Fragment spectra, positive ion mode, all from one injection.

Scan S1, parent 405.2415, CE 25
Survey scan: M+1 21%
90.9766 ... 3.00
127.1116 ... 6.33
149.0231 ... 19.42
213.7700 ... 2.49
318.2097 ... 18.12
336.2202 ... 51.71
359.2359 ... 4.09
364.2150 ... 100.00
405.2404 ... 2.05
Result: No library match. Ranked ion formulas (unconfirmed): C19H37N2O5S+ (79% of fragment height). Fragments with one fitting formula: 149.0231 C8H5O3+, 127.1116 C8H15O+. Often a marker: 149.0231 (phthalate); isomers are possible. RT = 2.2 min

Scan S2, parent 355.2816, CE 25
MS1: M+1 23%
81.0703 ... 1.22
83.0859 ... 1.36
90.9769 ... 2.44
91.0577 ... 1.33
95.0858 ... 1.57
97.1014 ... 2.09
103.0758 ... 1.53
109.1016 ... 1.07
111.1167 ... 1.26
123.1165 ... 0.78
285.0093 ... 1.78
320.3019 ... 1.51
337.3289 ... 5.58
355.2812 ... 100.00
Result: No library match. Formula: undetermined. Fragments with one fitting formula: 123.1165 C9H15+, 111.1167 C8H15+, 109.1016 C8H13+, 103.0758 C5H11O2+, 97.1014 C7H13+, 95.0858 C7H11+, 83.0859 C6H11+, 81.0703 C6H9+. RT = 2.4 min

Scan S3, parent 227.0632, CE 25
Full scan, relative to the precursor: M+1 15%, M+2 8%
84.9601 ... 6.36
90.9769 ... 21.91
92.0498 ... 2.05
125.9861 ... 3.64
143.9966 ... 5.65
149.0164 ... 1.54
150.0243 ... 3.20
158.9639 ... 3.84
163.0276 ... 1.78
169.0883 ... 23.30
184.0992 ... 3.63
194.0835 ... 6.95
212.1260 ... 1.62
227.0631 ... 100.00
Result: [M+H]+ of C13H10N2S; best candidate, uncertain: 4-isothiocyanato-N-phenylaniline, S=C=Nc1ccc(Nc2ccccc2)cc1. RT = 2.2 min

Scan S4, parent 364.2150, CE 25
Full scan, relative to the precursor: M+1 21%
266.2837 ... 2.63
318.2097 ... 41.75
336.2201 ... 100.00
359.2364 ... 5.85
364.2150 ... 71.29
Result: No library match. Ranked ion formulas (unconfirmed): C17H34NO5S+ (72% of fragment height). If right, neutral C17H33NO5S, [M+H]+. Assuming C17H34NO5S+: peaks explained: 336.2201 C16H34NO4S+, 318.2097 C16H32NO3S+. Mass differences fit CO to 336.2201, CH2O2 to 318.2097. RT = 2.2 min

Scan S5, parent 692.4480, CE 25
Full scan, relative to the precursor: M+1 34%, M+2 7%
86.0968 ... 2.30
184.0729 ... 100.00 <C5H15NO4P+>
692.4486 ... 10.86 <C35H67NO10P+ precursor>
Result: Best ion formula, uncertain: C35H67NO10P+. RT = 2.2 min

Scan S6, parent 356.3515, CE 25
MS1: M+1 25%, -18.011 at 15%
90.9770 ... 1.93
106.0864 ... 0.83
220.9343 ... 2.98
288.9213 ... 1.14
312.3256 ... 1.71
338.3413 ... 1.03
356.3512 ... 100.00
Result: Best ion formula, uncertain: C22H46NO2+. RT = 2.2 min

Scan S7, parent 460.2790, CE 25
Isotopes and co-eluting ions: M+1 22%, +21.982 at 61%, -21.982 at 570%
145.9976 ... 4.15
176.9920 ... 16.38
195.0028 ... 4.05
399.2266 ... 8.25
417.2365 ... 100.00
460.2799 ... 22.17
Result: Composition C21H44NNaO6P+; not identified further. RT = 2.2 min

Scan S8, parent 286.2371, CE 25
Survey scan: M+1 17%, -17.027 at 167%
81.0703 ... 6.47 <C6H9+>
121.1009 ... 6.30 <C9H13+>
141.1272 ... 17.71 <C9H17O+>
155.1425 ... 10.44 <C10H19O+>
205.1946 ... 10.25 <C15H25+ loss of CH7NO3>
215.1799 ... 8.24 <C16H23+ loss of H9NO3>
223.2050 ... 12.53 <C15H27O+ loss of CH5NO2>
226.1790 ... 4.96
233.1892 ... 11.34 <C16H25O+ loss of 2 H2O + NH3>
251.1999 ... 100.00 <C16H27O2+ loss of H2O + NH3>
258.2783 ... 16.28
268.2632 ... 8.33
268.2992 ... 9.63
269.2104 ... 76.75 <C16H29O3+ loss of NH3>
Result: Ion C16H32NO3+, likely [M+NH4]+ of C16H28O3; structure open. RT = 2.3 min

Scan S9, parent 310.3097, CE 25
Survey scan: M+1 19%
86.0602 ... 0.55 <C4H8NO+>
90.9770 ... 0.81
100.0759 ... 2.88 <C5H10NO+>
265.2521 ... 0.65 <C18H33O+ loss of C2H7N>
310.3096 ... 100.00 <C20H40NO+ precursor>
Result: Ion C20H40NO+, likely [M+H]+ of C20H39NO; structure open. RT = 2.2 min

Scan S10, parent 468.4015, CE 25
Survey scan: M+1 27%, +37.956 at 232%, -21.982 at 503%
89.0598 ... 0.53
90.9767 ... 0.69
95.0857 ... 0.62 <C7H11+>
105.0700 ... 0.89 <C8H9+>
109.1011 ... 0.67 <C8H13+>
133.1011 ... 2.26 <C10H13+>
134.1040 ... 1.01
138.0545 ... 0.72
262.9225 ... 0.56
283.1727 ... 0.58
327.2887 ... 4.90 <C20H39O3+>
468.4016 ... 100.00 <C26H55NNaO4+ precursor>
Result: [M+Na]+ of C26H55NO4; a weak lead is CCCCCCCCCCCCCCCCCCN(CCOCCO)CCOCCO or something close to it. Another ion of the same compound would help confirm this. RT = 2.4 min

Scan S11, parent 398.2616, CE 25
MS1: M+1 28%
116.0530 ... 3.89
172.1152 ... 6.95 <C9H18NS+>
211.1352 ... 5.26
227.0631 ... 100.00 <C13H11N2S+>
256.2630 ... 2.01
269.1101 ... 12.81 <C16H17N2S+>
Result: Best ion formula, uncertain: C24H36N3S+. RT = 2.2 min.
Candidates for C24H35N3S [M+H]+, with the chance of each: CCCCN(CCCC)C(=S)Nc1ccc(N(c2ccccc2)C(C)C)cc1 (in silico): 0.10; none of these: 0.90

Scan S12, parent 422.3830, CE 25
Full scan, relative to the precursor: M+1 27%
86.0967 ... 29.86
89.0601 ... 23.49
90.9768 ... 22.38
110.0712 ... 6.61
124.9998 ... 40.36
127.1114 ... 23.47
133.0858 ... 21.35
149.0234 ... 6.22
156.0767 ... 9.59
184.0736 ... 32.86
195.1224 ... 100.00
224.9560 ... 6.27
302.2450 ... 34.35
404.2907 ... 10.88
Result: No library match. Formula: undetermined. Fragments with one fitting formula: 156.0767 C6H10N3O2+, 133.0858 C6H13O3+, 127.1114 C8H15O+, 110.0712 C5H8N3+, 89.0601 C4H9O2+, 86.0967 C5H12N+. Often a marker: 133.0858 (polyethylene glycol unit), 89.0601 (polyethylene glycol unit); isomers are possible. RT = 2.4 min

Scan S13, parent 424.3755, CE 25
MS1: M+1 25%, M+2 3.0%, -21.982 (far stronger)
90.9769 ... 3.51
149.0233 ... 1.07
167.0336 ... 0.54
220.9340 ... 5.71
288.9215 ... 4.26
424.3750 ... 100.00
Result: Composition C24H51NNaO3+; not identified further. Another ion of the same compound would help confirm this. RT = 2.4 min

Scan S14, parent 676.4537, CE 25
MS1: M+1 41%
86.0968 ... 2.61
184.0729 ... 100.00 <C5H15NO4P+>
676.4538 ... 9.52 <C35H67NO9P+ precursor>
Result: Ion C35H67NO9P+, likely [M+H]+ of C35H66NO9P; structure open. Class: Glycerophospholipids. RT = 2.4 min

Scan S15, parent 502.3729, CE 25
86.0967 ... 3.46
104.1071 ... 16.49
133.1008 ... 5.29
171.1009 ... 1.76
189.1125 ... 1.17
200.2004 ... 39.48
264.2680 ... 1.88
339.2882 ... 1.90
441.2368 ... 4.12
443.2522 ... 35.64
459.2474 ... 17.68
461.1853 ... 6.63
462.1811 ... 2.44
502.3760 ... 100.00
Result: Best ion formula, uncertain: C27H52NO7+. The call may need more than this one scan. The spectrum may be mixed. RT = 2.2 min

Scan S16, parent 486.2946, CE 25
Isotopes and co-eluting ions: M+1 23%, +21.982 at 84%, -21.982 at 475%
90.9769 ... 6.54
133.1010 ... 5.79 <C10H13+>
134.1040 ... 2.99
145.9975 ... 4.53 <C2H6NNaO3P+>
176.9920 ... 16.16 <C3H7NaO5P+>
195.0019 ... 3.42
220.9339 ... 6.58
282.9040 ... 2.65
288.9209 ... 5.13
350.8923 ... 9.75
425.2411 ... 7.66
443.2524 ... 100.00 <C21H41NaO6P+ loss of C2H5N>
486.2954 ... 23.45 <C23H46NNaO6P+ precursor>
Result: Tentatively the lipid LPE O-18:2 (C23H46NO6P, [M+Na]+). RT = 2.4 min

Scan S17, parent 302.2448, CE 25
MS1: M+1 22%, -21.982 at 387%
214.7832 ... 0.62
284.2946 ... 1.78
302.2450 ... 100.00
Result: Composition C18H33NNaO+; not identified further. Another ion of the same compound would help confirm this. RT = 2.2 min

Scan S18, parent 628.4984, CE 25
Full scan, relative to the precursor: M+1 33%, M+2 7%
87.0444 ... 5.53 <C4H7O2+>
89.0600 ... 97.85 <C4H9O2+>
131.0701 ... 3.83
133.0858 ... 100.00 <C6H13O3+>
177.1119 ... 38.35 <C8H17O4+>
184.0730 ... 7.56
221.1379 ... 6.73 <C10H21O5+>
239.1484 ... 2.19
283.1749 ... 3.04
288.9214 ... 2.47
327.2022 ... 3.72
371.2286 ... 4.52 <C16H35O9+>
415.2530 ... 38.04 <C18H39O10+>
628.4974 ... 4.71 <C32H70NO10+ precursor>
Result: [M+NH4]+ of C32H66O10; a weak lead is CCCCCCCCCCCCCCOCCOCCOCCOCCOCCOCCOCCOCCOCCO or something close to it. Class: Organooxygen compounds. RT = 2.5 min.
Candidates for C32H66O10 [M+NH4]+, with the chance of each: CCCCCCCCCCCCCCOCCOCCOCCOCCOCCOCCOCCOCCOCCO: 0.65; none of these: 0.35

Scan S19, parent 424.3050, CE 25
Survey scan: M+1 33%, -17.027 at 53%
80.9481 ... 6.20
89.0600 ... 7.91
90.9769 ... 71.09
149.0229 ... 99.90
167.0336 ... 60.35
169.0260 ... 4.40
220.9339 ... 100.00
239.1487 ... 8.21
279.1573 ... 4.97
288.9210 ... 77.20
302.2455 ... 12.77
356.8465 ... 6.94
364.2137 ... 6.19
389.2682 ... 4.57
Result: Ion C24H42NO5+, likely [M+NH4]+ of C24H38O5; structure open. Much of the strong signal is not assigned to this ion. RT = 2.4 min

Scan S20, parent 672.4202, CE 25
86.0968 ... 10.98 <C5H12N+>
87.0444 ... 6.63 <C4H7O2+>
89.0600 ... 88.28
131.0701 ... 3.70
133.0857 ... 100.00
146.9814 ... 7.84 <C2H5NaO4P+>
177.1118 ... 39.26
221.1380 ... 7.37
415.2562 ... 3.61
459.2791 ... 36.50
467.3719 ... 3.76
489.3541 ... 75.24 <C28H50NaO5+>
613.3463 ... 54.98 <C30H55NaO9P+ loss of C3H9N>
672.4169 ... 25.02 <C33H64NNaO9P+ precursor>
Result: Tentatively the lipid PC 25:1;O (C33H64NO9P, [M+Na]+). The spectrum may be mixed. RT = 2.3 min

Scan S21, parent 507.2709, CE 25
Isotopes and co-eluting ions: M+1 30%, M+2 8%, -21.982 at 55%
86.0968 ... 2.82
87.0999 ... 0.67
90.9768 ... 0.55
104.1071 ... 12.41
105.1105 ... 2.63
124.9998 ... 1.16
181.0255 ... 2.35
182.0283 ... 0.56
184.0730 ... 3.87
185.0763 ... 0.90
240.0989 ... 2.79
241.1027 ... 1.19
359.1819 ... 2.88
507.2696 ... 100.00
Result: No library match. Formula: undetermined. Fragments with one fitting formula: 104.1071 C5H14NO+, 86.0968 C5H12N+. Often a marker: 104.1071 (choline); isomers are possible. RT = 2.2 min

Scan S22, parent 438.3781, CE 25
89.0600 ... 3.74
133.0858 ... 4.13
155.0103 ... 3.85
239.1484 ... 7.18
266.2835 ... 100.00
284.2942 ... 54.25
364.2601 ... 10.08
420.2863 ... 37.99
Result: Best ion formula, uncertain: C23H52NO6+. The call may need more than this one scan. The spectrum may be mixed. RT = 2.2 min

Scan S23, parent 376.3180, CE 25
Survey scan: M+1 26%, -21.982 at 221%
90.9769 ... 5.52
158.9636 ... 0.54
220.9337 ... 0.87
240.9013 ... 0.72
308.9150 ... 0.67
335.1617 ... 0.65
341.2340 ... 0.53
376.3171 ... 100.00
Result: Composition C22H43NNaO2+; not identified further. Another ion of the same compound would help confirm this. RT = 2.4 min

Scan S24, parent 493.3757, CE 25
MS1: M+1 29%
184.0729 ... 100.00 <C5H15NO4P+>
288.9216 ... 4.23
Result: Best ion formula, uncertain: C25H54N2O5P+. RT = 2.3 min.
Candidates for C25H53N2O5P [M+H]+, with the chance of each: CCCCCCCCCCCCCCCCCC(=O)NCCOP(=O)([O-])OCC[N+](C)(C)C: 0.16; CCCCCCCCCCCCCC(=O)NC(CCCC)COP(=O)([O-])OCC[N+](C)(C)C: 0.06; CCCCCCCCCC(=O)NC(CCCCCCCC)COP(=O)([O-])OCC[N+](C)(C)C (in silico): 0.04; none of these: 0.74

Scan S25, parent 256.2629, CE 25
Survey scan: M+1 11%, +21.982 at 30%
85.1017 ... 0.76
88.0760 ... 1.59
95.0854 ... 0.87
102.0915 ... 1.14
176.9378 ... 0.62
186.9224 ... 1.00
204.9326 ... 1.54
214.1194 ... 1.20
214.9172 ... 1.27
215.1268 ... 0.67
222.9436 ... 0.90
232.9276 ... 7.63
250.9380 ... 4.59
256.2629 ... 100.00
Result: Best ion formula, uncertain: C16H34NO+. The call may need more than this one scan. RT = 2.2 min

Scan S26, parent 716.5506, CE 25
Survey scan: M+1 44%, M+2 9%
87.0444 ... 7.79 <C4H7O2+>
89.0600 ... 96.58 <C4H9O2+>
131.0700 ... 5.84 <C6H11O3+>
133.0858 ... 100.00 <C6H13O3+>
175.0962 ... 2.82
177.1118 ... 39.55 <C8H17O4+>
184.0729 ... 9.52
221.1380 ... 7.03 <C10H21O5+>
265.1646 ... 3.10
283.1741 ... 3.54
459.2811 ... 2.60
503.3054 ... 28.08 <C22H47O12+>
533.3815 ... 6.17
716.5594 ... 6.90 <C36H78NO12+ precursor>
Result: Ion C36H78NO12+, likely [M+NH4]+ of C36H74O12; structure open. Class: Organooxygen compounds. RT = 2.4 min.
Candidates for C36H74O12 [M+NH4]+, with the chance of each: CCCCCCCCCCCCCCOCCOCCOCCOCCOCCOCCOCCOCCOCCOCCOCCO: 0.46; none of these: 0.54

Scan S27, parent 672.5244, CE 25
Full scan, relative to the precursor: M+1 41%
86.0968 ... 15.94
87.0444 ... 6.08 <C4H7O2+>
89.0600 ... 85.40 <C4H9O2+>
131.0703 ... 4.58 <C6H11O3+>
133.0857 ... 89.99 <C6H13O3+>
146.9814 ... 12.04
177.1118 ... 35.06 <C8H17O4+>
221.1379 ... 5.75 <C10H21O5+>
459.2793 ... 28.76 <C20H43O11+>
467.3718 ... 4.36
489.3541 ... 100.00
490.3565 ... 4.36
613.3463 ... 72.56
672.5274 ... 4.66 <C34H74NO11+ precursor>
Result: Ion C34H74NO11+, likely [M+NH4]+ of C34H70O11; structure open. Class: Organooxygen compounds. RT = 2.4 min.
Candidates for C34H70O11 [M+NH4]+, with the chance of each: CCCCCCCCCCCCCCOCCOCCOCCOCCOCCOCCOCCOCCOCCOCCO: 0.44; none of these: 0.56

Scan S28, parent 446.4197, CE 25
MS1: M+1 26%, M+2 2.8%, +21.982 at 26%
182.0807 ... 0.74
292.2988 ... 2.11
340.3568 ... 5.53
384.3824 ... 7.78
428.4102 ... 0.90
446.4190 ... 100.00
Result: Composition C26H56NO4+; not identified further. RT = 2.4 min

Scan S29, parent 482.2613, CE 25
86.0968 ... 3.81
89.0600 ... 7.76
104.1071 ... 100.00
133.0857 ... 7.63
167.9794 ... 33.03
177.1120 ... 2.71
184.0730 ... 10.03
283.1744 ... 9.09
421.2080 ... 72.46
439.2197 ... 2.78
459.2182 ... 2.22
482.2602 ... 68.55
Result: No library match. Formula: undetermined. Fragments with one fitting formula: 133.0857 C6H13O3+, 104.1071 C5H14NO+, 89.0600 C4H9O2+. Often a marker: 104.1071 (choline); isomers are possible. The spectrum may be mixed. RT = 2.3 min

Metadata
Organism or sample type: Homo sapiens
MS platform: ABI Sciex 6600 TripleTOF
Sample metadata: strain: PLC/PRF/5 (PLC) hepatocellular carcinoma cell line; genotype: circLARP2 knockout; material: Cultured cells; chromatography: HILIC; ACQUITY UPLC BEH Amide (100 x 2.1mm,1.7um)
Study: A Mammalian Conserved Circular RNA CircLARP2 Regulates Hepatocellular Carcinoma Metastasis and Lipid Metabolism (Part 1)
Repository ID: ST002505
